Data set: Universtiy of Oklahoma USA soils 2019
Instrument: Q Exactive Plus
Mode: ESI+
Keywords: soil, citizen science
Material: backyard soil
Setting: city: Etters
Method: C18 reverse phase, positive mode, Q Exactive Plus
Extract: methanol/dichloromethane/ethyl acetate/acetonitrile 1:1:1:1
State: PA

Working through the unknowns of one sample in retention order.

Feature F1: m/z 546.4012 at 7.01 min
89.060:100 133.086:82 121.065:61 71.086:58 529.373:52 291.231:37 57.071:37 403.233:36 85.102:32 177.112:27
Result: Tentatively CCCCCCCCCc1ccc(OCCOCCOCCOCCOCCOCCOCCO)cc1 (C29H52O8, [M+NH4]+). Class: Phenol ethers.
Chance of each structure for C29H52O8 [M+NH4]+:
CCCCCCCCCc1ccc(OCCOCCOCCOCCOCCOCCOCCO)cc1: 55%
CCCCCCC(C)(C)c1ccc(OCCOCCOCCOCCOCCOCCOCCO)cc1: 9%
CCC(C)CCC(CC)c1ccc(OCCOCCOCCOCCOCCOCCOCCO)cc1: 4%
none of these: 32%
Fragment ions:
m/z 57.071 C4H9+
m/z 71.086 C5H11+
m/z 85.102 C6H13+
m/z 121.065 C8H9O+
m/z 291.231 C19H31O2+
m/z 403.233 C20H35O8+
m/z 529.373 C29H53O8+

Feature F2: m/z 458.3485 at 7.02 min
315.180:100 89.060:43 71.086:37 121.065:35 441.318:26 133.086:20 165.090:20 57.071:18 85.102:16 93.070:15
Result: Tentatively CCCCCCC(C)(C)c1ccc(OCCOCCOCCOCCOCCO)cc1 or a related isomer (C25H44O6, [M+NH4]+).
Chance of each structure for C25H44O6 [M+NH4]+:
CCCCCCC(C)(C)c1ccc(OCCOCCOCCOCCOCCO)cc1: 40%
CCCCCCCCCc1ccc(OCCOCCOCCOCCOCCO)cc1: 12%
CCC(C)CCC(CC)c1ccc(OCCOCCOCCOCCOCCO)cc1: 3%
none of these: 45%
Fragment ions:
m/z 57.071 C4H9+
m/z 71.086 C5H11+
m/z 85.102 C6H13+
m/z 93.070 C7H9+
m/z 121.065 C8H9O+
m/z 315.180 C16H27O6+

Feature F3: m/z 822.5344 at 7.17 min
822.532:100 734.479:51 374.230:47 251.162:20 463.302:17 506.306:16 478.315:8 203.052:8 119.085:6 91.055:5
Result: Low-mass fragments fit 119.085 C9H11+, 91.055 C7H7+.

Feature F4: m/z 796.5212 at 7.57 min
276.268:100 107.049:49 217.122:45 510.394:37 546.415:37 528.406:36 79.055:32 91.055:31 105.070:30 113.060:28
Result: Low-mass fragments fit 113.060 C6H9O2+, 107.049 C7H7O+, 105.070 C8H9+, 91.055 C7H7+, 79.055 C6H7+.

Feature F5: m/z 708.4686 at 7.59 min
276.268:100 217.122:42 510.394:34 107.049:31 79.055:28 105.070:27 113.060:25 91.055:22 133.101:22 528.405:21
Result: Ion formula probably C39H66NO10+.
Fragment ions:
m/z 79.055 C6H7+
m/z 91.055 C7H7+
m/z 105.070 C8H9+
m/z 107.049 C7H7O+
m/z 113.060 C6H9O2+
m/z 133.101 C10H13+
m/z 217.122 C14H17O2+
m/z 276.268 C19H34N+
m/z 510.394 C33H52NO3+
m/z 528.405 C33H54NO4+

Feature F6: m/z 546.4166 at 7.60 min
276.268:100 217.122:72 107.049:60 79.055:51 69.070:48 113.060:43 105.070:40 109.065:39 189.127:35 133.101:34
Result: Ion C33H56NO5+, likely [M+H]+ of C33H55NO5; structure open.
Fragment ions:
m/z 69.070 C5H9+
m/z 79.055 C6H7+
m/z 105.070 C8H9+
m/z 107.049 C7H7O+
m/z 109.065 C7H9O+
m/z 113.060 C6H9O2+
m/z 133.101 C10H13+
m/z 217.122 C14H17O2+

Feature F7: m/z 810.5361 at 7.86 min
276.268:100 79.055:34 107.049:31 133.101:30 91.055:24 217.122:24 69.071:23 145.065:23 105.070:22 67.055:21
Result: Low-mass fragments fit 133.101 C10H13+, 107.049 C7H7O+, 105.070 C8H9+, 91.055 C7H7+, 79.055 C6H7+, 69.071 C5H9+, 67.055 C5H7+.

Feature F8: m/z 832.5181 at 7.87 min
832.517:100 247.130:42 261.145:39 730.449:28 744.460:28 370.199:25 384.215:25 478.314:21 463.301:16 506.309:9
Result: Not annotated.

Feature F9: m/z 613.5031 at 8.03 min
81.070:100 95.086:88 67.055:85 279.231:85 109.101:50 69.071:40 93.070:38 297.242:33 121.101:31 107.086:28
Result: Ion formula probably C36H69O7+.
Fragment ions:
m/z 67.055 C5H7+
m/z 69.071 C5H9+
m/z 81.070 C6H9+
m/z 93.070 C7H9+
m/z 95.086 C7H11+
m/z 107.086 C8H11+
m/z 109.101 C8H13+
m/z 121.101 C9H13+
m/z 297.242 C18H33O3+

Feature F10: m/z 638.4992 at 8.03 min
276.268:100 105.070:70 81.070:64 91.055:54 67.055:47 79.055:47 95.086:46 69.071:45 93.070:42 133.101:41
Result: Ion formula probably C37H68NO7+.
Fragment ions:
m/z 67.055 C5H7+
m/z 69.071 C5H9+
m/z 79.055 C6H7+
m/z 81.070 C6H9+
m/z 91.055 C7H7+
m/z 93.070 C7H9+
m/z 95.086 C7H11+
m/z 105.070 C8H9+
m/z 133.101 C10H13+

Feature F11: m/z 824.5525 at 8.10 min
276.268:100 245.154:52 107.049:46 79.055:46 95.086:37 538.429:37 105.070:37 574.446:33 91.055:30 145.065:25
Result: Ion formula probably C45H78NO12+.
Fragment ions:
m/z 79.055 C6H7+
m/z 91.055 C7H7+
m/z 95.086 C7H11+
m/z 105.070 C8H9+
m/z 107.049 C7H7O+
m/z 145.065 C10H9O+
m/z 245.154 C16H21O2+

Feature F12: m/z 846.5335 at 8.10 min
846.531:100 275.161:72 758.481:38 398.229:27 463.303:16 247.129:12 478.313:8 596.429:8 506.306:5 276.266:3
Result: Ion formula probably C45H77NNaO12+. Another ion of the same compound would help confirm this.
Fragment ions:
m/z 276.266 C17H35NNa+
m/z 398.229 C22H33NNaO4+
m/z 463.303 C25H44NaO6+
m/z 478.313 C25H45NNaO6+
m/z 596.429 C35H59NNaO5+
m/z 758.481 C41H69NNaO10+
m/z 846.531 C45H77NNaO12+ (precursor)

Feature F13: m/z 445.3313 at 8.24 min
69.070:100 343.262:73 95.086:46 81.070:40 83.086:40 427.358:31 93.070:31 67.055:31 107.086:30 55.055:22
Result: Ion C28H45O4+, likely [M+H]+ of C28H44O4; structure open.
Fragment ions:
m/z 55.055 C4H7+
m/z 67.055 C5H7+
m/z 69.070 C5H9+
m/z 81.070 C6H9+
m/z 83.086 C6H11+
m/z 93.070 C7H9+
m/z 95.086 C7H11+
m/z 107.086 C8H11+

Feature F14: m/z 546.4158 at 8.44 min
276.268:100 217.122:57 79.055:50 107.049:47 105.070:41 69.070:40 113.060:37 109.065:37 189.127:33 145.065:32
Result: Ion C33H56NO5+, likely [M+H]+ of C33H55NO5; structure open.
Fragment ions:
m/z 69.070 C5H9+
m/z 79.055 C6H7+
m/z 105.070 C8H9+
m/z 107.049 C7H7O+
m/z 109.065 C7H9O+
m/z 113.060 C6H9O2+
m/z 145.065 C10H9O+
m/z 189.127 C13H17O+
m/z 217.122 C14H17O2+

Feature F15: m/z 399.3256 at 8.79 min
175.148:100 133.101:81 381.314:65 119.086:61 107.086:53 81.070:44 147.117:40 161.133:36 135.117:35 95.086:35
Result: Ion formula probably C27H43O2+.
Fragment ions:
m/z 81.070 C6H9+
m/z 95.086 C7H11+
m/z 107.086 C8H11+
m/z 119.086 C9H11+
m/z 133.101 C10H13+
m/z 135.117 C10H15+
m/z 147.117 C11H15+
m/z 161.133 C12H17+
m/z 175.148 C13H19+
